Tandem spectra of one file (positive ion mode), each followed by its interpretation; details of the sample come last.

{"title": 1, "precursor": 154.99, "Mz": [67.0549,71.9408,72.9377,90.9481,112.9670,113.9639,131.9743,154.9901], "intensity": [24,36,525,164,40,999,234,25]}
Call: Likely inorganic or metal-containing ion. tR 6.8 min.

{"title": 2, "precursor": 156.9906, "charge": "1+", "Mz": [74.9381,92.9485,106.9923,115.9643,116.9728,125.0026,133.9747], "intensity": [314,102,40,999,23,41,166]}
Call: Likely inorganic or metal-containing ion. tR 6.7 min.

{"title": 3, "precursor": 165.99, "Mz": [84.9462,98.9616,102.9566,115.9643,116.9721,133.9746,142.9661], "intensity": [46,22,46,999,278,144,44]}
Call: Likely inorganic or metal-containing ion. tR 6.8 min.

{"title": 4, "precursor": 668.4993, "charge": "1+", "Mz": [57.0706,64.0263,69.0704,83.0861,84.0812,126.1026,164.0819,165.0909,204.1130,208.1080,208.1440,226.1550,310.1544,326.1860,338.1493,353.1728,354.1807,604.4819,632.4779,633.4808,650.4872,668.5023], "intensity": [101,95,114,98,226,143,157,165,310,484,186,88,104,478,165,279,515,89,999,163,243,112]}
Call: Fragments with one fitting formula: 126.1026 C6H12N3+, 84.0812 C5H10N+, 83.0861 C6H11+, 69.0704 C5H9+, 57.0706 C4H9+. tR 6.8 min.

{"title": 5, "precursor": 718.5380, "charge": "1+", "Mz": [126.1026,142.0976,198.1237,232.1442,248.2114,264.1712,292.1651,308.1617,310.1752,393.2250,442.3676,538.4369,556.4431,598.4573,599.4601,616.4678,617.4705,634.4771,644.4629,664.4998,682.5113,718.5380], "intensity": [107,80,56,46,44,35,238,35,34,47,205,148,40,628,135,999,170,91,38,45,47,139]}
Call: Fragments with one fitting formula: 142.0976 C6H12N3O+, 126.1026 C6H12N3+. tR 6.7 min.

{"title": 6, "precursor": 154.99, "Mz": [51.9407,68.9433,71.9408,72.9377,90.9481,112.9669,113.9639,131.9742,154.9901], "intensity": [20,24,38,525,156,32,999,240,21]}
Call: Likely inorganic or metal-containing ion. tR 6.7 min.

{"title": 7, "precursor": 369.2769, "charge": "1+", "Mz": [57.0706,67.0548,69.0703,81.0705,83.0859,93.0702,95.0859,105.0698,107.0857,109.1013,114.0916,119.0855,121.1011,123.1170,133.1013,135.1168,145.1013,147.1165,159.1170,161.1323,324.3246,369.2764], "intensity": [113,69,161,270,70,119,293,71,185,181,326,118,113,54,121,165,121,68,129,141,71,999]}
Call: Fragments with one fitting formula: 114.0916 C6H12NO+, 109.1013 C8H13+, 107.0857 C8H11+, 95.0859 C7H11+, 81.0705 C6H9+. tR 6.8 min.

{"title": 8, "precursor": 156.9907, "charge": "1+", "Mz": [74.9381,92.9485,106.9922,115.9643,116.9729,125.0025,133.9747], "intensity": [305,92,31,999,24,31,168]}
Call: Likely inorganic or metal-containing ion. tR 6.8 min.

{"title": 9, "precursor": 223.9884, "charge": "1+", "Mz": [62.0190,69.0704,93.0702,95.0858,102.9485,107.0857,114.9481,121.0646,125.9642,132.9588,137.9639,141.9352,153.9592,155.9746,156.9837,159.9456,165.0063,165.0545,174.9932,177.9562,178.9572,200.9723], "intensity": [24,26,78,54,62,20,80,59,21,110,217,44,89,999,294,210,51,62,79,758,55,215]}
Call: Likely inorganic or metal-containing ion. tR 6.7 min.

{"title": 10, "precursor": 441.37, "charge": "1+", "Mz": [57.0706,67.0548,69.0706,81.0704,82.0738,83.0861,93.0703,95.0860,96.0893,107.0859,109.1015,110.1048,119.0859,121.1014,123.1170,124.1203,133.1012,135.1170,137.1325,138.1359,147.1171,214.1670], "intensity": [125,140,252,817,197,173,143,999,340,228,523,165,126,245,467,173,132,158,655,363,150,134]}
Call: Fragments with one fitting formula: 137.1325 C10H17+, 123.1170 C9H15+, 109.1015 C8H13+, 95.0860 C7H11+, 81.0704 C6H9+. tR 6.8 min.

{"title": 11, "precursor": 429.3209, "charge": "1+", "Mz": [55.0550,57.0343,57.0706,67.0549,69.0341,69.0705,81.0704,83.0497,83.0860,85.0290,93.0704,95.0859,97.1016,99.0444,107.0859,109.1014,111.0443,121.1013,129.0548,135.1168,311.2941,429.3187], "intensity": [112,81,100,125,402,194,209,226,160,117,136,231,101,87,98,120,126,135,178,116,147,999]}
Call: Fragments with one fitting formula: 95.0859 C7H11+, 83.0497 C5H7O+, 81.0704 C6H9+, 69.0705 C5H9+, 69.0341 C4H5O+. tR 6.8 min.

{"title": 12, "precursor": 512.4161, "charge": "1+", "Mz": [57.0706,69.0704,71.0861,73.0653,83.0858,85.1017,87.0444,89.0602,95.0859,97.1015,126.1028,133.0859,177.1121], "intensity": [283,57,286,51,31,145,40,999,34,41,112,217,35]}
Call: Fragments with one fitting formula: 133.0859 C6H13O3+, 126.1028 C6H12N3+, 89.0602 C4H9O2+, 85.1017 C6H13+, 71.0861 C5H11+. tR 6.8 min.

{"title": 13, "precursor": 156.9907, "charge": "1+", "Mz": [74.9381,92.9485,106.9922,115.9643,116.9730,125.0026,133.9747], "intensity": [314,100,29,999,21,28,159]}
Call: Likely inorganic or metal-containing ion. tR 6.9 min.

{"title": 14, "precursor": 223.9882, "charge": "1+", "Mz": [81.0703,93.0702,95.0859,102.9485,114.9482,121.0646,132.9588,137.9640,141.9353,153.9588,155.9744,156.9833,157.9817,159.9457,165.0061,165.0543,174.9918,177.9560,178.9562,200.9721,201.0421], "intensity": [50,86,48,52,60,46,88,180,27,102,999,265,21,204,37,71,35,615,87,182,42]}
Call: Likely inorganic or metal-containing ion. tR 6.9 min.

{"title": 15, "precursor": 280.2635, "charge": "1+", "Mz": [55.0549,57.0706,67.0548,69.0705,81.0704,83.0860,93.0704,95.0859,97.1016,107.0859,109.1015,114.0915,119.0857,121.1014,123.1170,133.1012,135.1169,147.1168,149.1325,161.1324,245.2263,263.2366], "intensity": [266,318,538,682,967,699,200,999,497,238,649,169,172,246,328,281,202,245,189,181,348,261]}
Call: Fragments with one fitting formula: 109.1015 C8H13+, 95.0859 C7H11+, 83.0860 C6H11+, 81.0704 C6H9+, 69.0705 C5H9+. tR 6.7 min.

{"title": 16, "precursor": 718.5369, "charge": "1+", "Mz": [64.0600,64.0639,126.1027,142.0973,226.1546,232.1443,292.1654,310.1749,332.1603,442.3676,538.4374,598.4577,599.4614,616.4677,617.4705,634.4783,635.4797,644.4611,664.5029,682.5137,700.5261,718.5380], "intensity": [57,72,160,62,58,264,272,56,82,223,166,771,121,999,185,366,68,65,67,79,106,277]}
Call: Fragments with one fitting formula: 142.0973 C6H12N3O+, 126.1027 C6H12N3+. tR 6.8 min.

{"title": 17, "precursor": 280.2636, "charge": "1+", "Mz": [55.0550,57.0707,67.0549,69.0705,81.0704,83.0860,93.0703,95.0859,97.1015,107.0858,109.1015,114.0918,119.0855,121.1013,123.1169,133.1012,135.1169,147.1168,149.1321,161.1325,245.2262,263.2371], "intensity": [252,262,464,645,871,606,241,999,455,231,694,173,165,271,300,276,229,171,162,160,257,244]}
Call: Fragments with one fitting formula: 109.1015 C8H13+, 95.0859 C7H11+, 83.0860 C6H11+, 81.0704 C6H9+, 69.0705 C5H9+. tR 6.8 min.

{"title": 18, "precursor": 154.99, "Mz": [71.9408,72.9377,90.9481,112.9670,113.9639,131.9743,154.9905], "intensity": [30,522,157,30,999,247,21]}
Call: Likely inorganic or metal-containing ion. tR 6.8 min.

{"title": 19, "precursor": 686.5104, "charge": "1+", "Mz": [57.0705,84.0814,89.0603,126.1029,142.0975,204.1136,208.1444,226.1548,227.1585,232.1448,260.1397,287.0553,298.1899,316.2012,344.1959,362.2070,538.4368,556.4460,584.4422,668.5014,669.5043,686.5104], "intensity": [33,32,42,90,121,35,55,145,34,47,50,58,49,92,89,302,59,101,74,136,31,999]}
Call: Fragments with one fitting formula: 142.0975 C6H12N3O+, 126.1029 C6H12N3+, 89.0603 C4H9O2+, 84.0814 C5H10N+, 57.0705 C4H9+. tR 6.8 min.

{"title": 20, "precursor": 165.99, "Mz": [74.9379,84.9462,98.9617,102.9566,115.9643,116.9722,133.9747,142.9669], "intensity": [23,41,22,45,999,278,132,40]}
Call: Likely inorganic or metal-containing ion. tR 6.7 min.

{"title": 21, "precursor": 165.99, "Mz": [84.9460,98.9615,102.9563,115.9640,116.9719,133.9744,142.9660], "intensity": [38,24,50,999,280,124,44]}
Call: Likely inorganic or metal-containing ion. tR 6.7 min.

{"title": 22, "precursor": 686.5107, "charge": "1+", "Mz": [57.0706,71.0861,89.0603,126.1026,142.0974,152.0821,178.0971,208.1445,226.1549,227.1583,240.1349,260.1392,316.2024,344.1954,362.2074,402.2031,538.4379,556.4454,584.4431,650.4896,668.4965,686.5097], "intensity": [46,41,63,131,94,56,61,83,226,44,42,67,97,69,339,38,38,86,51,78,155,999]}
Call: Fragments with one fitting formula: 152.0821 C7H10N3O+, 142.0974 C6H12N3O+, 126.1026 C6H12N3+, 89.0603 C4H9O2+, 71.0861 C5H11+. tR 6.8 min.

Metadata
Source: Euphorbiaceae
Instrument: Q-Exactive Plus
Preparation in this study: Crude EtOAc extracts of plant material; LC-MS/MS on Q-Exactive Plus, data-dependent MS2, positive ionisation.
Sample metadata: method: Q-Exactive Plus, ddMS2, positive mode; material: plant crude extract; extract: ethyl acetate; setting: New Caledonia
Data set: New Caledonian Euphorbiaceae part2
